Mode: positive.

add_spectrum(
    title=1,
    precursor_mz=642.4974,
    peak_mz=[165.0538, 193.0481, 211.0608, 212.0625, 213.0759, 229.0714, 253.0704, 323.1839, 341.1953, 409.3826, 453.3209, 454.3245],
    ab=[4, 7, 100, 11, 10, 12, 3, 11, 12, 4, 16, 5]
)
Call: Ion C36H68NO8+, likely [M+NH4]+ of C36H64O8; structure open. This scan alone may not settle the call. Elutes at 17.2 min.
Fragment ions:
453.3209 C26H45O6+
341.1953 C18H29O6+
323.1839 C18H27O5+
229.0714 C10H13O6+
213.0759 C10H13O5+
211.0608 C10H11O5+
193.0481 C10H9O4+

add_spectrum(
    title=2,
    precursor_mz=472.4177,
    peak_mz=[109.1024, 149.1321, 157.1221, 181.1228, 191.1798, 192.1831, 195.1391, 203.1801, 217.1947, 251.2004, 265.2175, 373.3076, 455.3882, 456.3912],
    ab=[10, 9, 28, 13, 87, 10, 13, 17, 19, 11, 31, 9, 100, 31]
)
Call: Ion formula probably C31H54NO2+. Elutes at 17.3 min.
Fragment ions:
455.3882 C31H51O2+
373.3076 C25H41O2+
265.2175 C17H29O2+
251.2004 C16H27O2+
217.1947 C16H25+
195.1391 C12H19O2+
181.1228 C11H17O2+
157.1221 C9H17O2+
109.1024 C8H13+

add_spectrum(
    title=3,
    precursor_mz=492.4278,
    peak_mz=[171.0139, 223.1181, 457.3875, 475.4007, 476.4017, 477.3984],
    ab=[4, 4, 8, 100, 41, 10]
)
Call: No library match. Formula candidates: C27H58NO6+ 0.74. Under C27H58NO6+: assigned ions: 475.4007 C27H55O6+, 457.3875 C27H53O5+. Neutral losses: NH3 to 475.4007. Elutes at 17.3 min.

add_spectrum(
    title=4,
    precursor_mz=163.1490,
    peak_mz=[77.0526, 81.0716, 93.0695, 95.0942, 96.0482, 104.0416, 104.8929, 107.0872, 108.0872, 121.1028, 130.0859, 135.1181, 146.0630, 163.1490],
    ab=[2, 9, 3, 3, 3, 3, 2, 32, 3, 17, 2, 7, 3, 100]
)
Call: Ion formula C12H19+; adduct and structure open. This scan alone may not settle the call. Elutes at 17.4 min.
Fragment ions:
107.0872 C8H11+
93.0695 C7H9+
81.0716 C6H9+

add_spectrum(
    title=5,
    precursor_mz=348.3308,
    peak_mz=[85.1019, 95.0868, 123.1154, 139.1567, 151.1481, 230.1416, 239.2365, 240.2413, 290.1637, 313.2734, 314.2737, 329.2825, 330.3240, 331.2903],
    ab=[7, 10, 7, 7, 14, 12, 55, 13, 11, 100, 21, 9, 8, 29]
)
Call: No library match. No formula scored well. Low-mass fragments fit 95.0868 C7H11+, 85.1019 C6H13+. Elutes at 17.4 min.

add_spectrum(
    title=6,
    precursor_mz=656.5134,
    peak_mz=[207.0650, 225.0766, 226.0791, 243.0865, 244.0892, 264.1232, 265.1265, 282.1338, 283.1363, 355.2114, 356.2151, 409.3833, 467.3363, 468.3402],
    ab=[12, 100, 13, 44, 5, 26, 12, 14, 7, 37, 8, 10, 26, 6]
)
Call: Ion formula probably C37H70NO8+. Class: Carboxylic acids and derivatives. Elutes at 17.5 min.
Fragment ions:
467.3363 C27H47O6+
355.2114 C19H31O6+
282.1338 C14H20NO5+
264.1232 C14H18NO4+
243.0865 C11H15O6+
225.0766 C11H13O5+
207.0650 C11H11O4+

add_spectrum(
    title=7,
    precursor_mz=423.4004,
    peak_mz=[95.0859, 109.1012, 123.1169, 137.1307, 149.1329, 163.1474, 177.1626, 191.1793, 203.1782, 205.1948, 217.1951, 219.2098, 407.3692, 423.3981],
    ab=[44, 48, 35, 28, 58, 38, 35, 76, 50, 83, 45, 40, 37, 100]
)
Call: Ion formula probably C31H51+. This scan alone may not settle the call. Elutes at 17.5 min.
Fragment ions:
423.3981 C31H51+ precursor
407.3692 C30H47+
219.2098 C16H27+
217.1951 C16H25+
205.1948 C15H25+
177.1626 C13H21+
137.1307 C10H17+
109.1012 C8H13+
95.0859 C7H11+

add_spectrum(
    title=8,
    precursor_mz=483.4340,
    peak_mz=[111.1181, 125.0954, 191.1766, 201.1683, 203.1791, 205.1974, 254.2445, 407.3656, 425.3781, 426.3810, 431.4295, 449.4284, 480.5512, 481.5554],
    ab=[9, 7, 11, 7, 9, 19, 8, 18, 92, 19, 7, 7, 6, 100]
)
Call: Ion formula probably C32H55N2O+. This scan alone may not settle the call. Elutes at 17.5 min.

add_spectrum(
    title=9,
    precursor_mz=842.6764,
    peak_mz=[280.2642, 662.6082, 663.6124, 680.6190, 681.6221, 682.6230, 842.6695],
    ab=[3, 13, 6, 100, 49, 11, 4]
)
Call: Ion formula C48H92NO10+; adduct and structure open. This scan alone may not settle the call. Elutes at 17.6 min.
Fragment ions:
842.6695 C48H92NO10+ precursor
680.6190 C42H82NO5+
662.6082 C42H80NO4+

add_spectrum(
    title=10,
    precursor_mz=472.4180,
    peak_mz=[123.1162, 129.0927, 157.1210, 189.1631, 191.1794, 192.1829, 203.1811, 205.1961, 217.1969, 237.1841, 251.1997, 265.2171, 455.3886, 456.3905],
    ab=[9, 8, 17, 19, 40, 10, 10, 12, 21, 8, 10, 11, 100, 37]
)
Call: Ion formula probably C31H54NO2+. Elutes at 17.7 min.
Fragment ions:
455.3886 C31H51O2+
265.2171 C17H29O2+
251.1997 C16H27O2+
237.1841 C15H25O2+
217.1969 C16H25+
205.1961 C15H25+
189.1631 C14H21+
157.1210 C9H17O2+
129.0927 C7H13O2+

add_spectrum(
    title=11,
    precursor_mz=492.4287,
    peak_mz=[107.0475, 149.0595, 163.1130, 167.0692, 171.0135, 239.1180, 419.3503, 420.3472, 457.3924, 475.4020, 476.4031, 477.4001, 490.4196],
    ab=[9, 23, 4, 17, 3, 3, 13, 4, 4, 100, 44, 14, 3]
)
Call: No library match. Formula candidates: C28H59KN3O+ 0.12. Neutral losses: NH3 to 475.4020. Elutes at 17.7 min.

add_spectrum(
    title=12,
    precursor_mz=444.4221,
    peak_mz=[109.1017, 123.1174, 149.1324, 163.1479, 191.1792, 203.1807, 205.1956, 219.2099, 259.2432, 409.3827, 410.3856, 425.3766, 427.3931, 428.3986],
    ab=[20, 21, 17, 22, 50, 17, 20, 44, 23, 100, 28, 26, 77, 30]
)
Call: Ion C30H54NO+, likely [M+NH4]+ of C30H50O; structure open. This scan alone may not settle the call. Elutes at 17.7 min.
Fragment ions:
427.3931 C30H51O+
409.3827 C30H49+
259.2432 C19H31+
219.2099 C16H27+
205.1956 C15H25+
109.1017 C8H13+

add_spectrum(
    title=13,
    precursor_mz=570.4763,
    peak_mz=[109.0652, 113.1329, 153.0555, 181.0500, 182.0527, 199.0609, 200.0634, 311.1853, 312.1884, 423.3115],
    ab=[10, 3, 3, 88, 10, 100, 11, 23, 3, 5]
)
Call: Ion C33H64NO6+, likely [M+NH4]+ of C33H60O6; structure open. Elutes at 17.8 min.
Possible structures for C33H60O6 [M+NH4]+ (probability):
tris(2-ethylhexyl) cyclohexane-1,2,4-tricarboxylate, CCCCC(CC)COC(=O)C1CCC(C(=O)OCC(CC)CCCC)C(C(=O)OCC(CC)CCCC)C1, p=0.16
tris(2-ethylhexyl) cyclohexane-1,2,3-tricarboxylate, CCCCC(CC)COC(=O)C1CCCC(C(=O)OCC(CC)CCCC)C1C(=O)OCC(CC)CCCC, p=0.10
tris(2-ethylhexyl) cyclohexane-1,3,5-tricarboxylate, CCCCC(CC)COC(=O)C1CC(C(=O)OCC(CC)CCCC)CC(C(=O)OCC(CC)CCCC)C1, p=0.07
trioctyl cyclohexane-1,3,5-tricarboxylate, CCCCCCCCOC(=O)C1CC(C(=O)OCCCCCCCC)CC(C(=O)OCCCCCCCC)C1, p=0.05
tris(6-methylheptyl) cyclohexane-1,3,5-tricarboxylate, CC(C)CCCCCOC(=O)C1CC(C(=O)OCCCCCC(C)C)CC(C(=O)OCCCCCC(C)C)C1, p=0.04
other, p=0.58
Fragment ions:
311.1853 C17H27O5+
199.0609 C9H11O5+
181.0500 C9H9O4+
109.0652 C7H9O+

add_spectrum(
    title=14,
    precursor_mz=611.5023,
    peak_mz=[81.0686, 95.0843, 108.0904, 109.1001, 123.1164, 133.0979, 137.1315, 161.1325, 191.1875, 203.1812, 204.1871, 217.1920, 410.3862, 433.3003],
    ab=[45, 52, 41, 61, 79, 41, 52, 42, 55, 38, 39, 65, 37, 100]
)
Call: Ion formula probably C40H67O4+. This scan alone may not settle the call. Elutes at 17.8 min.
Fragment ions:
161.1325 C12H17+
137.1315 C10H17+
109.1001 C8H13+
95.0843 C7H11+
81.0686 C6H9+

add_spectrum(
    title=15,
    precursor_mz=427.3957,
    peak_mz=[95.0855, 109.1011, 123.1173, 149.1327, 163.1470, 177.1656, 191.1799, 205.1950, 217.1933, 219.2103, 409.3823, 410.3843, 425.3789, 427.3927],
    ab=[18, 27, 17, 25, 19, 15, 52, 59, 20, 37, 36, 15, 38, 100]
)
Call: Ion C30H51O+, likely [M+H]+ of C30H50O; structure open. Class: Prenol lipids. Elutes at 17.8 min.
Fragment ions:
427.3927 C30H51O+ precursor
409.3823 C30H49+
219.2103 C16H27+
217.1933 C16H25+
205.1950 C15H25+
177.1656 C13H21+
109.1011 C8H13+
95.0855 C7H11+

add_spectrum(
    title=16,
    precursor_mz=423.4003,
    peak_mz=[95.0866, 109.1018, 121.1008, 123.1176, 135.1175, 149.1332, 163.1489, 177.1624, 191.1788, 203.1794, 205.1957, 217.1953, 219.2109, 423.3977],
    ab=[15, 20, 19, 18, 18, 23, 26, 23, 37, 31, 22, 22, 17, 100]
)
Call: Ion formula probably C31H51+. This scan alone may not settle the call. Elutes at 17.9 min.
Fragment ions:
423.3977 C31H51+ precursor
219.2109 C16H27+
217.1953 C16H25+
205.1957 C15H25+
177.1624 C13H21+
109.1018 C8H13+
95.0866 C7H11+

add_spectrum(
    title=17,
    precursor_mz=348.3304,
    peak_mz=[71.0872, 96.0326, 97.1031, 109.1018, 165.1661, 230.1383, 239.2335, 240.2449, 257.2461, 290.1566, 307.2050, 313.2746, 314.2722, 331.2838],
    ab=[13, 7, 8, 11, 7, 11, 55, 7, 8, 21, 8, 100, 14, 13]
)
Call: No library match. No formula scored well. Low-mass fragments fit 109.1018 C8H13+, 97.1031 C7H13+, 71.0872 C5H11+. Elutes at 17.9 min.

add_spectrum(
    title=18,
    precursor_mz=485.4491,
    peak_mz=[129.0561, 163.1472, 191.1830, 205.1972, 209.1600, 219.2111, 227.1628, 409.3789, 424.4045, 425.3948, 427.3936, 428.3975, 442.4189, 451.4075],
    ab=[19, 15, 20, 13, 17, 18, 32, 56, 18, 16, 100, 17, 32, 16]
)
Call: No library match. Formula candidates: C32H57N2O+ 0.12. Elutes at 17.9 min.

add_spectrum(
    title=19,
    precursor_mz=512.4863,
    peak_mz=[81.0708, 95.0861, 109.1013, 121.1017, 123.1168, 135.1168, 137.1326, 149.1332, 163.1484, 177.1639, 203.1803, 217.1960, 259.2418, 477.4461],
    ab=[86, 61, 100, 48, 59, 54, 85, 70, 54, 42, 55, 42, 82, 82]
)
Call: Ion C35H62NO+, likely [M+NH4]+ of C35H58O; structure open. This scan alone may not settle the call. Elutes at 18.0 min.
Fragment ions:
477.4461 C35H57+
259.2418 C19H31+
217.1960 C16H25+
177.1639 C13H21+
137.1326 C10H17+
109.1013 C8H13+
95.0861 C7H11+
81.0708 C6H9+

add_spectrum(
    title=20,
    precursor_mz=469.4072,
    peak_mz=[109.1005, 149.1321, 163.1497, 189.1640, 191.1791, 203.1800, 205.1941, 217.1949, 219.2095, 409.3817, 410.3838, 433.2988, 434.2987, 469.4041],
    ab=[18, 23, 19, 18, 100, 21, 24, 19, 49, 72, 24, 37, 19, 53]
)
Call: Ion formula C32H53O2+; adduct and structure open. Class: Prenol lipids. This scan alone may not settle the call. Elutes at 18.1 min.
Possible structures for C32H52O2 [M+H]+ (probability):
beta-amyrin acetate, CC(=O)OC1CCC2(C)C(CCC3(C)C2CC=C2C4CC(C)(C)CCC4(C)CCC23C)C1(C)C, p=0.06
CC(=O)OC1CCC2(C)C(CCC3(C)C2CC=C2C4C(C)C(C)CCC4(C)CCC23C)C1(C)C, p=0.05
other, p=0.89
Fragment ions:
469.4041 C32H53O2+ precursor
409.3817 C30H49+
219.2095 C16H27+
217.1949 C16H25+
205.1941 C15H25+
189.1640 C14H21+
109.1005 C8H13+

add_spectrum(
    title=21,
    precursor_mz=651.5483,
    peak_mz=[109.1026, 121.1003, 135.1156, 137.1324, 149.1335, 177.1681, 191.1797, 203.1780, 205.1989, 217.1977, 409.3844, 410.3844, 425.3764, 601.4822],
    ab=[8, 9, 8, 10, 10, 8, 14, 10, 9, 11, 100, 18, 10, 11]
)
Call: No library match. No formula scored well. Low-mass fragments fit 109.1026 C8H13+. Elutes at 18.1 min.

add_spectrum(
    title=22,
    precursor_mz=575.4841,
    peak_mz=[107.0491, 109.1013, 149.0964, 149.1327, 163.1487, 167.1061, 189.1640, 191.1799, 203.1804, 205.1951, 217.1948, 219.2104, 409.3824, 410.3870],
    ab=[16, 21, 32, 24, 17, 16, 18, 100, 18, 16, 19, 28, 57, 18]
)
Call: Ion C40H63O2+, likely [M+H]+ of C40H62O2; structure open. Elutes at 18.2 min.
Fragment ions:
409.3824 C30H49+
219.2104 C16H27+
217.1948 C16H25+
205.1951 C15H25+
189.1640 C14H21+
167.1061 C10H15O2+
149.0964 C10H13O+
109.1013 C8H13+
107.0491 C7H7O+

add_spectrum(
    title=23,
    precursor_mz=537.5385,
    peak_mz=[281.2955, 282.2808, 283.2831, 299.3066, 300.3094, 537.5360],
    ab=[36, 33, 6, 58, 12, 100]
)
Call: [M+H]+ of C34H68N2O2; a weak lead is N-[2-(hexadecanoylamino)ethyl]hexadecanamide, CCCCCCCCCCCCCCCC(=O)NCCNC(=O)CCCCCCCCCCCCCCC or something close to it. Class: Fatty Acyls. Elutes at 18.4 min.
Possible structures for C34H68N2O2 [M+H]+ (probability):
N-[2-(hexadecanoylamino)ethyl]hexadecanamide, CCCCCCCCCCCCCCCC(=O)NCCNC(=O)CCCCCCCCCCCCCCC, p=0.66
other, p=0.34
Fragment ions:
537.5360 C34H69N2O2+ precursor
299.3066 C18H39N2O+
282.2808 C18H36NO+
281.2955 C18H37N2+

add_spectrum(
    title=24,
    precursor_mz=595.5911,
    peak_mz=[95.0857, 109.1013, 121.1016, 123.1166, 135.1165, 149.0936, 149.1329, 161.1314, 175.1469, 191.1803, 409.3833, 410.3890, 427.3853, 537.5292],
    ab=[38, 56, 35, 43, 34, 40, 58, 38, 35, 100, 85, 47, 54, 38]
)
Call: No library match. Formula candidates: C41H75N2+ 0.08. Elutes at 18.4 min.

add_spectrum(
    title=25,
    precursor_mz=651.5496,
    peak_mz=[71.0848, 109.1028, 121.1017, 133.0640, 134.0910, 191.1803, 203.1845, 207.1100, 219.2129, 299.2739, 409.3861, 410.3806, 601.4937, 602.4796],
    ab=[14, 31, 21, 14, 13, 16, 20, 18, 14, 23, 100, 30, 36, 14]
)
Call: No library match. No formula scored well. Low-mass fragments fit 109.1028 C8H13+, 71.0848 C5H11+. Elutes at 18.5 min.

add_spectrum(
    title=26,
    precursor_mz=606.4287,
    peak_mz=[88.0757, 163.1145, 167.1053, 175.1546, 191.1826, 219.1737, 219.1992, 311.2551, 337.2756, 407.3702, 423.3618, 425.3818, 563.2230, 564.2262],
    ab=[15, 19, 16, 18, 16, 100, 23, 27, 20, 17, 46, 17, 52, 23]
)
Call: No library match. No formula scored well. Low-mass fragments fit 88.0757 C4H10NO+. Elutes at 18.6 min.

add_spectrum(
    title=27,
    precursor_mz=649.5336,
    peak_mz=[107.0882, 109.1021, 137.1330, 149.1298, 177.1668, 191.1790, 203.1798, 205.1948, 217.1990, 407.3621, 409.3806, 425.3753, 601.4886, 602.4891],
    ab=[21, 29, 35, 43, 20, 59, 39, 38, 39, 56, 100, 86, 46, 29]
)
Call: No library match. No formula scored well. Low-mass fragments fit 137.1330 C10H17+, 109.1021 C8H13+. Elutes at 18.7 min.

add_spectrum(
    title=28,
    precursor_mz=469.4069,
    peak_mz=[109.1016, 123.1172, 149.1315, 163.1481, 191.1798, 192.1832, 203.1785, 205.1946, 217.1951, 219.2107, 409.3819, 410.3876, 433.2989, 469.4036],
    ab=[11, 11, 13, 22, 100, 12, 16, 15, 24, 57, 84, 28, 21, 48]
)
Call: Ion formula C32H53O2+; adduct and structure open. Class: Prenol lipids. This scan alone may not settle the call. Elutes at 18.7 min.
Possible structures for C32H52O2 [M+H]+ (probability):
beta-amyrin acetate, CC(=O)OC1CCC2(C)C(CCC3(C)C2CC=C2C4CC(C)(C)CCC4(C)CCC23C)C1(C)C, p=0.06
CC(=O)OC1CCC2(C)C(CCC3(C)C2CC=C2C4C(C)C(C)CCC4(C)CCC23C)C1(C)C, p=0.05
other, p=0.89
Fragment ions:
469.4036 C32H53O2+ precursor
409.3819 C30H49+
219.2107 C16H27+
217.1951 C16H25+
205.1946 C15H25+
109.1016 C8H13+

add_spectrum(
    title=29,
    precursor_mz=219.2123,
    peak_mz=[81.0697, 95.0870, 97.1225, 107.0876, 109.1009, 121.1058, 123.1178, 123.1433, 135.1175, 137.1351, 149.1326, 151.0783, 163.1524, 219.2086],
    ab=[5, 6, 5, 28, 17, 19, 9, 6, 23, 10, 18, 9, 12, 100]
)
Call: Ion formula probably C16H27+. Elutes at 18.8 min.

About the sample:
Source: Euphorbia platyclada
Mass spectrometer: Maxis II q-TOF
Preparation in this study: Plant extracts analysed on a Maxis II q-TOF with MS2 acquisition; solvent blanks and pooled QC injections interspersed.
Material: stem
Project: Various plant parts
Keywords: Euphorbia, LC-MS
